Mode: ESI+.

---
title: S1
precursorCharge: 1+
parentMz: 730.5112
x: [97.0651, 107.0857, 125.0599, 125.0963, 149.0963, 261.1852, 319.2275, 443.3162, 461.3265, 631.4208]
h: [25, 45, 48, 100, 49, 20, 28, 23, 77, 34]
[M+NH4]+ of C39H68O11; a weak lead is CCCOC1CC2(CCC(C)(C3CCC(CC)(C4OC(C5OC(O)(CO)C(C)CC5C)CC4C)O3)O2)OC(C(C)C(OC)C(C)C(=O)O)C1C or something close to it. Estimated probability 0.50. It comes off at 739 s.
Fragment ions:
97.0651 C6H9O+
107.0857 C8H11+
125.0599 C7H9O2+
125.0963 C8H13O+
149.0963 C10H13O+
261.1852 C17H25O2+
319.2275 C20H31O3+
631.4208 C37H59O8+ (C2H13NO3 lost)

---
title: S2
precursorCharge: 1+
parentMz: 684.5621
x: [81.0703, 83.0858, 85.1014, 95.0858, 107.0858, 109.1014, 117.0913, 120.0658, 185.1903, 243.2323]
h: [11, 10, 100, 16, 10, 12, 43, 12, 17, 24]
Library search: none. Formula: undetermined. By mass alone: 120.0658 C4H10NO3+, 117.0913 C6H13O2+, 109.1014 C8H13+, 107.0858 C8H11+, 95.0858 C7H11+, 85.1014 C6H13+, 83.0858 C6H11+, 81.0703 C6H9+. It comes off at 727 s.

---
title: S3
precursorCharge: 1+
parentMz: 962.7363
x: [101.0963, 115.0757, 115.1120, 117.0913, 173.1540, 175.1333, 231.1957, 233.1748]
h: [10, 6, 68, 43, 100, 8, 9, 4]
Best ion formula, uncertain: C49H104NO16+. Estimated probability 0.50. It comes off at 712 s.
Chance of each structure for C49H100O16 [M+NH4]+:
CCCCOCC(C)OCC(C)OCC(C)OCC(C)OCC(C)OCC(C)OCC(C)OCC(C)OCC(C)OCC(C)OCC(C)OCC(C)OCC(C)OCC(C)OCC(C)O (in silico) (13%)
not listed (87%)
Fragment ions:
101.0963 C6H13O+
115.0757 C6H11O2+
115.1120 C7H15O+
117.0913 C6H13O2+
173.1540 C10H21O2+
175.1333 C9H19O3+
231.1957 C13H27O3+
233.1748 C12H25O4+

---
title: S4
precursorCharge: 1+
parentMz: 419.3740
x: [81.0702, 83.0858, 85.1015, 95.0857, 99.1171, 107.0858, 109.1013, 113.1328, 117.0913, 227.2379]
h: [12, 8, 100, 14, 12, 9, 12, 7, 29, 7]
Best ion formula, uncertain: C24H51O5+. Another ion of the same compound would help confirm this. Estimated probability 0.66. It comes off at 710 s.
Fragment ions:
81.0702 C6H9+
83.0858 C6H11+
85.1015 C6H13+
95.0857 C7H11+
99.1171 C7H15+
107.0858 C8H11+
109.1013 C8H13+
113.1328 C8H17+
117.0913 C6H13O2+
227.2379 C15H31O+ (C9H20O4 lost)

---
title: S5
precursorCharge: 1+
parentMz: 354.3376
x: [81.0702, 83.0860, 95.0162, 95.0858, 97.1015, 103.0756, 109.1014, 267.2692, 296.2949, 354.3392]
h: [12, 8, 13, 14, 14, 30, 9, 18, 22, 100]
Best ion formula, uncertain: C22H44NO2+. Another ion of the same compound would help confirm this. Estimated probability 0.84. It comes off at 721 s.
Fragment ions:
81.0702 C6H9+
83.0860 C6H11+
95.0858 C7H11+
97.1015 C7H13+
103.0756 C5H11O2+
109.1014 C8H13+
267.2692 C18H35O+ (C4H9NO lost)
296.2949 C19H38NO+ (C3H6O lost)
354.3392 precursor

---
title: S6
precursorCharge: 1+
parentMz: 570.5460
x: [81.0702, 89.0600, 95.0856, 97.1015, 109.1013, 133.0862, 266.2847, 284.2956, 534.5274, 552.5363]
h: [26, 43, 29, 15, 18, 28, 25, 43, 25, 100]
Ion C35H72NO4+, likely [M+H]+ of C35H71NO4; structure open. Estimated probability 0.93. It comes off at 723 s.
Fragment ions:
81.0702 C6H9+
95.0856 C7H11+
97.1015 C7H13+
109.1013 C8H13+
266.2847 C18H36N+
284.2956 C18H38NO+
552.5363 C35H70NO3+ (H2O lost)

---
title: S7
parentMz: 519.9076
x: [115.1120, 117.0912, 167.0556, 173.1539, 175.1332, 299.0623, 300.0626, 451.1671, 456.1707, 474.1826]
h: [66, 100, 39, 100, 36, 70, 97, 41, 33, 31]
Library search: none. Formula: undetermined. By mass alone: 173.1539 C10H21O2+, 117.0912 C6H13O2+, 115.1120 C7H15O+. It comes off at 726 s.

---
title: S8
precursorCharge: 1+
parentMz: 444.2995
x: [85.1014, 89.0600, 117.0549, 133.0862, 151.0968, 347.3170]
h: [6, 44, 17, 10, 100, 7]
[M+NH4]+ of C20H42O7S; a weak lead is 2-[2-(2-tetradecoxyethoxy)ethoxy]ethyl hydrogen sulfate, CCCCCCCCCCCCCCOCCOCCOCCOS(=O)(=O)O or something close to it. Estimated probability 0.69. It comes off at 722 s.
Chance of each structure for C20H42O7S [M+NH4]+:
2-[2-(2-tetradecoxyethoxy)ethoxy]ethyl hydrogen sulfate, CCCCCCCCCCCCCCOCCOCCOCCOS(=O)(=O)O (69%)
not listed (31%)
Fragment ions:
85.1014 C6H13+
89.0600 C4H9O2+
117.0549 C5H9O3+
151.0968 C6H15O4+
347.3170 C20H43O4+ (H3NO3S lost)

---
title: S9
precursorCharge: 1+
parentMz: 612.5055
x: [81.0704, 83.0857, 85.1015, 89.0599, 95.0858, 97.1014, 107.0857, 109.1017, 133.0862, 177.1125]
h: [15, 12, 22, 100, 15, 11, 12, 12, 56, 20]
Ion C32H70NO9+, likely [M+NH4]+ of C32H66O9; structure open. Estimated probability 0.87. It comes off at 712 s.
Chance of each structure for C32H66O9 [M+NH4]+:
CCCCCCCCCCCCCCCCOCCOCCOCCOCCOCCOCCOCCOCCO (53%)
not listed (47%)
Fragment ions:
81.0704 C6H9+
83.0857 C6H11+
85.1015 C6H13+
95.0858 C7H11+
97.1014 C7H13+
107.0857 C8H11+
109.1017 C8H13+

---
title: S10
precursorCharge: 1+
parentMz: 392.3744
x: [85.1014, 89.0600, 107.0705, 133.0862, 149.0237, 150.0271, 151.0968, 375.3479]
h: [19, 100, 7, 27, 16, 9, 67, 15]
[M+NH4]+ of C22H46O4; probably 2-[2-(2-hexadecoxyethoxy)ethoxy]ethanol, CCCCCCCCCCCCCCCCOCCOCCOCCO or a near isomer. Estimated probability 0.71. It comes off at 716 s.
Chance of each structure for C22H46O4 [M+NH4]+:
2-[2-(2-hexadecoxyethoxy)ethoxy]ethanol, CCCCCCCCCCCCCCCCOCCOCCOCCO (71%)
not listed (29%)
Fragment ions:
85.1014 C6H13+
107.0705 C4H11O3+
151.0968 C6H15O4+
375.3479 C22H47O4+ (NH3 lost)

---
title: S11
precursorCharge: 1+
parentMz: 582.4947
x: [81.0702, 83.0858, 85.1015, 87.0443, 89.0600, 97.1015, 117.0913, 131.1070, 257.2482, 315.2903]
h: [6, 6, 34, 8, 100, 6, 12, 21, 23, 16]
[M+NH4]+ of C31H64O8; a weak lead is CCCCCCCCCCCCCCOCC(C)OCC(C)OCC(C)OCCOCCOCCOCCO or something close to it. Estimated probability 0.51. It comes off at 709 s.
Fragment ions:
81.0702 C6H9+
83.0858 C6H11+
85.1015 C6H13+
87.0443 C4H7O2+
97.1015 C7H13+
117.0913 C6H13O2+
131.1070 C7H15O2+
257.2482 C16H33O2+
315.2903 C19H39O3+

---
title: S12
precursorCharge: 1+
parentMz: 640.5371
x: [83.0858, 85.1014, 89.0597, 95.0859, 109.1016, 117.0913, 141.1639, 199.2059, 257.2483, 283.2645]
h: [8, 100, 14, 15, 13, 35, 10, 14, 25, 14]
Ion C34H74NO9+, likely [M+NH4]+ of C34H70O9; structure open. Estimated probability 0.82. It comes off at 731 s.
Chance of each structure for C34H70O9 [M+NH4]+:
CCCCCCCCCCOCC(C)OCC(C)OCC(C)OCC(C)OCC(C)OCC(C)OCC(C)OCC(C)O (in silico) (15%)
CCCCCCCCCCCCOCC(C)OCC(C)OCC(C)OCC(C)OCC(C)OCC(C)OCCOCCO (4%)
not listed (81%)
Fragment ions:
83.0858 C6H11+
85.1014 C6H13+
95.0859 C7H11+
109.1016 C8H13+
117.0913 C6H13O2+
141.1639 C10H21+
199.2059 C13H27O+
257.2483 C16H33O2+
283.2645 C18H35O2+

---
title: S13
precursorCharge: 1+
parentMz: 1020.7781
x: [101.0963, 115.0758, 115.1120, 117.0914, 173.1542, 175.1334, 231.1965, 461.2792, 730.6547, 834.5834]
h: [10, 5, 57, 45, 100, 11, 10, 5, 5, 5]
Best ion formula, uncertain: C52H110NO17+. Estimated probability 0.64. It comes off at 728 s.
Chance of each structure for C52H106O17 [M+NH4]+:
CCCCOCC(C)OCC(C)OCC(C)OCC(C)OCC(C)OCC(C)OCC(C)OCC(C)OCC(C)OCC(C)OCC(C)OCC(C)OCC(C)OCC(C)OCC(C)OCC(C)O (48%)
not listed (52%)
Fragment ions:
101.0963 C6H13O+
115.0758 C6H11O2+
115.1120 C7H15O+
117.0914 C6H13O2+
173.1542 C10H21O2+
175.1334 C9H19O3+
231.1965 C13H27O3+

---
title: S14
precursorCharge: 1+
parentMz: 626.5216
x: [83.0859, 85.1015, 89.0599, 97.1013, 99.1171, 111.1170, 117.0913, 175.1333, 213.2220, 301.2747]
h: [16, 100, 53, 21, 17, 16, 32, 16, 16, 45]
Ion C33H72NO9+, likely [M+NH4]+ of C33H68O9; structure open. Class: Organooxygen compounds. Estimated probability 0.89. It comes off at 707 s.
Chance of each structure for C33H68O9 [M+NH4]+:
CCCCCCCCCCCCOCCOCCOCCOC(C)COC(C)COC(C)COC(C)COC(C)CO (in silico) (8%)
CCCCCCCCCCCCOCCOCCOCCOCC(C)OCC(C)OCC(C)OCC(C)OCC(C)O (in silico) (3%)
not listed (89%)
Fragment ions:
83.0859 C6H11+
85.1015 C6H13+
97.1013 C7H13+
99.1171 C7H15+
111.1170 C8H15+
117.0913 C6H13O2+
175.1333 C9H19O3+
213.2220 C14H29O+
301.2747 C18H37O3+

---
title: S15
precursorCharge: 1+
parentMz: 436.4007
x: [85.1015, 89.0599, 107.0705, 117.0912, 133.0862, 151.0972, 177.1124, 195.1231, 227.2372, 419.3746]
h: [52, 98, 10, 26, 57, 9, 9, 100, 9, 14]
[M+NH4]+ of C24H50O5; a weak lead is 2-[2-[2-(2-hexadecoxyethoxy)ethoxy]ethoxy]ethanol, CCCCCCCCCCCCCCCCOCCOCCOCCOCCO or something close to it. Class: Organooxygen compounds. Estimated probability 0.70. It comes off at 708 s.
Chance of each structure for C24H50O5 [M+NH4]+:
2-[2-[2-(2-hexadecoxyethoxy)ethoxy]ethoxy]ethanol, CCCCCCCCCCCCCCCCOCCOCCOCCOCCO (70%)
not listed (30%)
Fragment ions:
85.1015 C6H13+
107.0705 C4H11O3+
117.0912 C6H13O2+
151.0972 C6H15O4+
195.1231 C8H19O5+
227.2372 C15H31O+
419.3746 C24H51O5+ (NH3 lost)

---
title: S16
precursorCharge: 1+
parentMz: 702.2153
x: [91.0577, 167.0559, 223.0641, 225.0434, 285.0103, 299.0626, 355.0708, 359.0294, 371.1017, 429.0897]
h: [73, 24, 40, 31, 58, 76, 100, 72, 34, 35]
Reads as siloxane background ion. Estimated probability 0.95. It comes off at 719 s.

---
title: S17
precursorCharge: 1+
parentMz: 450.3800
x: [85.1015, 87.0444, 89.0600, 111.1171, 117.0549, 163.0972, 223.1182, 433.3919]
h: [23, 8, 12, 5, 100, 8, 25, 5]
[M+NH4]+ of C24H48O6; a weak lead is methyl 2-[2-[2-(2-pentadecoxyethoxy)ethoxy]ethoxy]acetate, CCCCCCCCCCCCCCCOCCOCCOCCOCC(=O)OC or something close to it. Estimated probability 0.70. It comes off at 708 s.
Chance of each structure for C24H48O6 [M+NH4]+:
methyl 2-[2-[2-(2-pentadecoxyethoxy)ethoxy]ethoxy]acetate, CCCCCCCCCCCCCCCOCCOCCOCCOCC(=O)OC (70%)
not listed (30%)
Fragment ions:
85.1015 C6H13+
87.0444 C4H7O2+
111.1171 C8H15+
117.0549 C5H9O3+
163.0972 C7H15O4+
223.1182 C9H19O6+

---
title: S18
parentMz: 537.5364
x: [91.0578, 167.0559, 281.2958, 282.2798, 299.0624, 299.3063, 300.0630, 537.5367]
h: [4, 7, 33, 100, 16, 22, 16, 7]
[M+H]+ of C34H68N2O2; probably N-[2-(hexadecanoylamino)ethyl]hexadecanamide, CCCCCCCCCCCCCCCC(=O)NCCNC(=O)CCCCCCCCCCCCCCC or a near isomer. Class: Fatty Acyls. Estimated probability 0.72. It comes off at 732 s.
Chance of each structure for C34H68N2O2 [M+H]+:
N-[2-(hexadecanoylamino)ethyl]hexadecanamide, CCCCCCCCCCCCCCCC(=O)NCCNC(=O)CCCCCCCCCCCCCCC (72%)
2-hexyl-N-[2-(2-hexyldecanoylamino)ethyl]decanamide, CCCCCCCCC(CCCCCC)C(=O)NCCNC(=O)C(CCCCCC)CCCCCCCC (4%)
not listed (24%)
Fragment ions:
281.2958 C18H37N2+
282.2798 C18H36NO+
299.3063 C18H39N2O+
537.5367 precursor

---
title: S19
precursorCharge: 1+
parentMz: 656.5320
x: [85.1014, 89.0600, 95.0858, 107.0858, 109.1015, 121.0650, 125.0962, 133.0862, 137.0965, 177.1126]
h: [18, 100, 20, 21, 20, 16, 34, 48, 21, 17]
Ion C34H74NO10+, likely [M+NH4]+ of C34H70O10; structure open. A better scan would help confirm this. Estimated probability 0.86. It comes off at 711 s.
Chance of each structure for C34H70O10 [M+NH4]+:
CCCCCCCCCCCCCCCCOCCOCCOCCOCCOCCOCCOCCOCCOCCO (37%)
not listed (63%)
Fragment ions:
85.1014 C6H13+
95.0858 C7H11+
107.0858 C8H11+
109.1015 C8H13+
121.0650 C8H9O+
125.0962 C8H13O+
137.0965 C9H13O+

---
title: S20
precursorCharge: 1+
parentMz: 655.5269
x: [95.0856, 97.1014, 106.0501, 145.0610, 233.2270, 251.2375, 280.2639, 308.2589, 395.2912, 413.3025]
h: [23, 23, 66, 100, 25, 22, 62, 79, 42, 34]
Ion C37H71N2O7+, likely [M+H]+ of C37H70N2O7; structure open. Estimated probability 0.98. It comes off at 735 s.
Chance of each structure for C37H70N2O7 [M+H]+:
CC(C)CCCCCCCCCCCC(=O)OC(CCCCCCCCCCCC(C)C)CC(=O)NCC(=O)NC(CO)C(=O)O (30%)
NAGlySer 15:0/17:0, CCCCCCCCCCCCCCC(=O)OC(CCCCCCCC)CCCCCCCC(=O)NCC(=O)NC(CO)C(=O)O (3%)
not listed (67%)
Fragment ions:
95.0856 C7H11+
97.1014 C7H13+
106.0501 C3H8NO3+
145.0610 C5H9N2O3+
233.2270 C17H29+
251.2375 C17H31O+
280.2639 C18H34NO+
308.2589 C19H34NO2+
395.2912 C22H39N2O4+
413.3025 C22H41N2O5+

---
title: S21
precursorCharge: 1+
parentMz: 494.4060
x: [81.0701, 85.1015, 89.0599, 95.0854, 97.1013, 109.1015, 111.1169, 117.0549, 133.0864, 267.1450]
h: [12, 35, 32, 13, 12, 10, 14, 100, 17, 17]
[M+NH4]+ of C26H52O7; a weak lead is CCCCCCCCCCCCCCCOCCOCCOCCOCCOCC(=O)OC or something close to it. A better scan would help confirm this. Estimated probability 0.58. It comes off at 707 s.
Chance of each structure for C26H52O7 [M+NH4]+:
CCCCCCCCCCCCCCCOCCOCCOCCOCCOCC(=O)OC (58%)
not listed (42%)
Fragment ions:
81.0701 C6H9+
85.1015 C6H13+
95.0854 C7H11+
97.1013 C7H13+
109.1015 C8H13+
111.1169 C8H15+
117.0549 C5H9O3+
267.1450 C11H23O7+

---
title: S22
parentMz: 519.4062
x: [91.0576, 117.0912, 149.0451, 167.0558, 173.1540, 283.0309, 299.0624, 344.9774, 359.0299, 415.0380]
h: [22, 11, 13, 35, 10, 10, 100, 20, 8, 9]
Reads as siloxane background ion. Estimated probability 0.95. It comes off at 724 s.

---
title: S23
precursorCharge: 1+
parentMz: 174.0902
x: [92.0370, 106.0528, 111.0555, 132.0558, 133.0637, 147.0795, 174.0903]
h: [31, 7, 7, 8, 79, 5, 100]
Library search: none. Formula: undetermined. By mass alone: 132.0558 C7H6N3+. It comes off at 743 s.

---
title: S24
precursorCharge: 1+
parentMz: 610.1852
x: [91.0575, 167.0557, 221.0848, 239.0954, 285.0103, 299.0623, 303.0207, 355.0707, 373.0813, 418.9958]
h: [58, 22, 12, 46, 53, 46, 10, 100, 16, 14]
Reads as siloxane background ion. Estimated probability 0.95. It comes off at 728 s.

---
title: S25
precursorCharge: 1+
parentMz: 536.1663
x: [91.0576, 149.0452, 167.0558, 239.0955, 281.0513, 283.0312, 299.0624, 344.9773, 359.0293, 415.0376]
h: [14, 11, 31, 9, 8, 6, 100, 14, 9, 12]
Reads as siloxane background ion. Estimated probability 0.95. It comes off at 730 s.

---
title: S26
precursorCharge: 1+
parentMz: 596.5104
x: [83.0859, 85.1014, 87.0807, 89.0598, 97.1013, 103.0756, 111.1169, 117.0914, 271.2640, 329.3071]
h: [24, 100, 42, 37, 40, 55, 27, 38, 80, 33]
Best ion formula, uncertain: C32H70NO8+. This spectrum alone may not be enough to confirm it. Estimated probability 0.78. It comes off at 734 s.
Chance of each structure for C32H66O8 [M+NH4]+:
CCCCCCCCCCCCCCCCCCOCCOCCOCCOCCOCCOCCOCCO (46%)
not listed (54%)
Fragment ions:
83.0859 C6H11+
85.1014 C6H13+
87.0807 C5H11O+
97.1013 C7H13+
103.0756 C5H11O2+
111.1169 C8H15+
117.0914 C6H13O2+
271.2640 C17H35O2+

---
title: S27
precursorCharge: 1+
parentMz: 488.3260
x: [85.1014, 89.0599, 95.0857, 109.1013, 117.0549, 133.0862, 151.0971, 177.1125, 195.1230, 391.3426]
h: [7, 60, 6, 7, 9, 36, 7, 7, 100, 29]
[M+NH4]+ of C22H46O8S; a weak lead is CCCCCCCCCCCCCCOCCOCCOCCOCCOS(=O)(=O)O or something close to it. Estimated probability 0.63. It comes off at 737 s.
Chance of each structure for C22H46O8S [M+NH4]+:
CCCCCCCCCCCCCCOCCOCCOCCOCCOS(=O)(=O)O (63%)
not listed (37%)
Fragment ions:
85.1014 C6H13+
89.0599 C4H9O2+
95.0857 C7H11+
109.1013 C8H13+
117.0549 C5H9O3+
151.0971 C6H15O4+
177.1125 C8H17O4+
195.1230 C8H19O5+
391.3426 C22H47O5+ (H3NO3S lost)

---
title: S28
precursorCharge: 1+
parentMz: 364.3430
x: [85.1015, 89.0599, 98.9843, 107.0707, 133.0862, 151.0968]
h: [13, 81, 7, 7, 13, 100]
[M+NH4]+ of C20H42O4; a weak lead is 2-[2-(2-tetradecoxyethoxy)ethoxy]ethanol, CCCCCCCCCCCCCCOCCOCCOCCO or something close to it. Estimated probability 0.53. It comes off at 731 s.
Chance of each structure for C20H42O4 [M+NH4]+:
2-[2-(2-tetradecoxyethoxy)ethoxy]ethanol, CCCCCCCCCCCCCCOCCOCCOCCO (36%)
not listed (64%)
Fragment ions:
85.1015 C6H13+
107.0707 C4H11O3+
151.0968 C6H15O4+

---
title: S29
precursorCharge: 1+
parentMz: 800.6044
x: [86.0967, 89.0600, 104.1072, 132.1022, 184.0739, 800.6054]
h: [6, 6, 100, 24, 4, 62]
Best ion formula, uncertain: C48H82NO8+. It comes off at 718 s.
Fragment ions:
86.0967 C5H12N+
104.1072 C5H14NO+
132.1022 C6H14NO2+
800.6054 precursor

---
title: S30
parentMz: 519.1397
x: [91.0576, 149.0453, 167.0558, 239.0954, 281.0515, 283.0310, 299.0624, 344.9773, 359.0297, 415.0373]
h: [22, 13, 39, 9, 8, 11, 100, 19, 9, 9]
Reads as siloxane background ion. Estimated probability 0.95. It comes off at 724 s.

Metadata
Source given for the study: environmental samples
Instrument: Q Exactive
Run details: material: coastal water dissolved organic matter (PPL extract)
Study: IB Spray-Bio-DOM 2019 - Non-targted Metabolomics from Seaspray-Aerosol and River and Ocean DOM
